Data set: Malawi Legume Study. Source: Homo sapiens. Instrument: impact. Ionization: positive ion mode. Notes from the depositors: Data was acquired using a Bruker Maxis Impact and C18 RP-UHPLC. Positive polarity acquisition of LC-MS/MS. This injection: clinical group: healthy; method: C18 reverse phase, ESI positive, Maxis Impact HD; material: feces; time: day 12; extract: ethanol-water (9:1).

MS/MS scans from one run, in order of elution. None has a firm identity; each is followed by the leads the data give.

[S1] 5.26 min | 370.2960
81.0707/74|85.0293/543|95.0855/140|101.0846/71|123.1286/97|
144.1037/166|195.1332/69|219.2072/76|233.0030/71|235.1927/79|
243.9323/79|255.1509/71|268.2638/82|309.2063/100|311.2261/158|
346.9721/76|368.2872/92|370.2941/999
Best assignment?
Best ion formula, uncertain: C21H40NO4+.

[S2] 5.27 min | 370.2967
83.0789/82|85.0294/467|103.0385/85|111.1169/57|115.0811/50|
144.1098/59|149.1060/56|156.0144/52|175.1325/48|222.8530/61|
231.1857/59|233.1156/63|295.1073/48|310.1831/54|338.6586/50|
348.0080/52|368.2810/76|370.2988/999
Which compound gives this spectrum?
Small ions: 111.1169 C8H15+, 103.0385 C4H7O3+, 85.0294 C4H5O2+. Tentative formulas, best first: C21H40NO4+ (33% of fragment height). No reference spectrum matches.

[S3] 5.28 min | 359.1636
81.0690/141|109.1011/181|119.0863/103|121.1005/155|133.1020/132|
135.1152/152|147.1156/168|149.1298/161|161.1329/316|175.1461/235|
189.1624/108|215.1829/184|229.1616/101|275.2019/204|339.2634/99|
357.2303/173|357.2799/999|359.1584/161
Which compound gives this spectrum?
Small ions: 161.1329 C12H17+, 121.1005 C9H13+, 119.0863 C9H11+, 109.1011 C8H13+. Formula: undetermined. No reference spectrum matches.

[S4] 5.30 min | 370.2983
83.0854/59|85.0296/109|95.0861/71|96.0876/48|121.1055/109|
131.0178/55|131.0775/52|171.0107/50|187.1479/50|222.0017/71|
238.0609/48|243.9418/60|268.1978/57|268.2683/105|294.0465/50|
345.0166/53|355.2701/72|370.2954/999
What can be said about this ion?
Ion formula C21H40NO4+; adduct and structure open. This scan alone may not settle the call.

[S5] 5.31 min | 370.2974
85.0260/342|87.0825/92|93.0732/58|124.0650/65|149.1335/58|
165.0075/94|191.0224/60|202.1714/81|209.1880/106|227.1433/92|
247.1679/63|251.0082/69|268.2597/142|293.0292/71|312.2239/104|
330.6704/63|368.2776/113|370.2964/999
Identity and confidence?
Best ion formula, uncertain: C21H40NO4+. This scan alone may not settle the call.

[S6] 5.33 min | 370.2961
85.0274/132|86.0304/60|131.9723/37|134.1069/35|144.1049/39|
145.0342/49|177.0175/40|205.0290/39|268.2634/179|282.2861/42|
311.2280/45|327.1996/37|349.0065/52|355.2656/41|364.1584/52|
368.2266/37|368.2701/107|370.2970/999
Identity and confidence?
Best ion formula, uncertain: C21H40NO4+.

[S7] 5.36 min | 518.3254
125.0032/52|184.0729/999 C5H15NO4P+|185.0749/60|503.3194/80|518.3248/313 precursor
Best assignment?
A weak lead: LPC 18:3, C26H48NO7P, [M+H]+. This scan alone may not settle the call. Estimated probability 0.52.

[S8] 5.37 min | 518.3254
125.0007/94 C2H6O4P+|184.0714/999 C5H15NO4P+|185.0789/103 C9H13O4+|263.2349/41 C18H31O+|518.3262/424 precursor
Identity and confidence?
Likely the lipid LPC 18:3 (C26H48NO7P, [M+H]+). Estimated probability 0.81.
